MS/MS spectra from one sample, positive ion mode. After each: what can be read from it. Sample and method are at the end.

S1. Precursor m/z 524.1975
119.0500 6 C8H7O+
123.0427 13 C7H7O2+
124.0459 1
127.0391 2
136.0747 74 C8H10NO+
137.0792 6
145.0493 1
147.0424 10 C9H7O2+
165.0542 86 C9H9O3+
166.0566 10
167.0566 1
182.0401 1
182.0803 100 C9H12NO3+
183.0838 10
184.0805 1
185.0902 3
361.1079 1
Tentative composition C21H34NO14+. Another ion of the same compound would help confirm this. It comes off at 0.4 min.

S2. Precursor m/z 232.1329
146.0598 6 C9H8NO+ loss of C5H10O
147.0681 6
148.0727 8
158.0949 8 C11H12N+ loss of C3H6O2
160.0754 21 C10H10NO+ loss of C4H8O
161.0871 7
162.0957 6
174.0909 18 C11H12NO+ loss of C3H6O
175.0985 22
176.1081 12
186.0905 100 C12H12NO+ loss of C2H6O
187.1034 6
188.0711 16 C11H10NO2+ loss of C3H8
188.1046 22 C12H14NO+ loss of C2H4O
190.1257 10
202.1233 12
204.1017 42 C12H14NO2+ loss of C2H4
214.1210 17 C14H16NO+ loss of H2O
215.1256 5
216.1029 6 C13H14NO2+ loss of CH4
218.1544 37
232.1322 48 C14H18NO2+ precursor
Ion C14H18NO2+, likely [M+H]+ of C14H17NO2; structure open. It comes off at 3.4 min.

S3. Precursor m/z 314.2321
98.0969 8 C6H12N+
101.0610 6
109.1000 7 C8H13+
126.0910 24 C7H12NO+
144.1014 100 C7H14NO2+
145.1024 5
149.0598 10 C9H9O2+
314.2314 10 C17H32NO4+ precursor
Tentative composition C17H32NO4+. It comes off at 3.7 min.

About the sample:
Source given for the study: food metagenome
Mass spectrometer: maXis
Sample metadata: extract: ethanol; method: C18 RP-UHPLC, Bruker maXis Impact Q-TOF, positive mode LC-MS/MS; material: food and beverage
Study: Global Foodomics dataset 3500
